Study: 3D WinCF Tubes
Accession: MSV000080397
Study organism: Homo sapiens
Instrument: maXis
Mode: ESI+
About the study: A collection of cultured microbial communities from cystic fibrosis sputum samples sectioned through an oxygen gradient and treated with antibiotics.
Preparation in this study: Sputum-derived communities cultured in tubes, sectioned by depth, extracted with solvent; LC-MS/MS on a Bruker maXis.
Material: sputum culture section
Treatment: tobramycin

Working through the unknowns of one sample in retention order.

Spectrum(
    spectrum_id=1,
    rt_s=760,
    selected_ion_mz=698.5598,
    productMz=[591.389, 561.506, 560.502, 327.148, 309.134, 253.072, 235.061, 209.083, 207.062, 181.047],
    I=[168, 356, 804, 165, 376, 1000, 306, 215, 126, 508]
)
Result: Best ion formula, uncertain: C40H76NO8+.

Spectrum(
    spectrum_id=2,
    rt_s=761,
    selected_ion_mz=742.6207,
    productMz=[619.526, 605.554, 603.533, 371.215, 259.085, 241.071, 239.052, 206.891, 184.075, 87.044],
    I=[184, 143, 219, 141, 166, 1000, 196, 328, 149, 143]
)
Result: Best ion formula, uncertain: C43H84NO8+.

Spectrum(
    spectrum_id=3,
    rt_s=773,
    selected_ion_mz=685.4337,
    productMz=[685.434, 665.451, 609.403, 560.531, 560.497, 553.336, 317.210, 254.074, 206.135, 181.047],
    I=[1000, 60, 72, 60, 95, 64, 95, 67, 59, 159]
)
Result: The ion is C42H63NaO4P+. Another ion of the same compound would help confirm this.

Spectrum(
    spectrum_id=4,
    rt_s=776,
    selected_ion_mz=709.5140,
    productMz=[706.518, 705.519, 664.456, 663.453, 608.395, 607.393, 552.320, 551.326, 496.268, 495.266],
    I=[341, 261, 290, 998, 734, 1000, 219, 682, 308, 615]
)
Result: Not annotated.

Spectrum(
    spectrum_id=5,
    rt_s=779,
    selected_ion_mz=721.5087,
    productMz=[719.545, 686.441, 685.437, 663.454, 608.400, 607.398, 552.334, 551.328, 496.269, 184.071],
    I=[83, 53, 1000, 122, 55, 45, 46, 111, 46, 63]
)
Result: Best ion formula, uncertain: C44H70N2O4P+. Another ion of the same compound would help confirm this. Some main peaks are unassigned, so the spectrum may be mixed.

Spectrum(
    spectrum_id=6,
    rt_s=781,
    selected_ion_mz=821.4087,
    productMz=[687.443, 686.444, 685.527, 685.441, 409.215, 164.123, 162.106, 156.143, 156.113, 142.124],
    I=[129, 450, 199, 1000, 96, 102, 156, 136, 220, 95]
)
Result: Unassigned.

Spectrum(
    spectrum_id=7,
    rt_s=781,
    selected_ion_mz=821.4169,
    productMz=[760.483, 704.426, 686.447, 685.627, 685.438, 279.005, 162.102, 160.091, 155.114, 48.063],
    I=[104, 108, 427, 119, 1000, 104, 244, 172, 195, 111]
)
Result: Unassigned.

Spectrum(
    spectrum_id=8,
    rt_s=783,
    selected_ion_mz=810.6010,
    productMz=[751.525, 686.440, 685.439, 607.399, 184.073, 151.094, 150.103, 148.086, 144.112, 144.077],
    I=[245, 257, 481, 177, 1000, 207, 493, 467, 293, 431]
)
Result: Likely the lipid PC 38:4 (C46H84NO8P, [M+H]+).

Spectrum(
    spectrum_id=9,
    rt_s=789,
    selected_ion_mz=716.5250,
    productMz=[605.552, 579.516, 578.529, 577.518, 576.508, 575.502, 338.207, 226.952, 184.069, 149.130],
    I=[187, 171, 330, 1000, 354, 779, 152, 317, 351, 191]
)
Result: Best ion formula, uncertain: C39H75NO8P+. Likely class: Glycerophospholipids. Estimated probability 0.75.
Fragment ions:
- 577.518 C37H69O4+
- 575.502 C37H67O4+
- 338.207 C15H33NO5P+

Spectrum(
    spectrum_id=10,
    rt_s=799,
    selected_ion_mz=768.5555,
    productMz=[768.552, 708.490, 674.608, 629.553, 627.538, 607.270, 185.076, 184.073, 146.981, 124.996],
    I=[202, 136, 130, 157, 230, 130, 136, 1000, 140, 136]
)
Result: Best ion formula, uncertain: C43H79NO8P+.
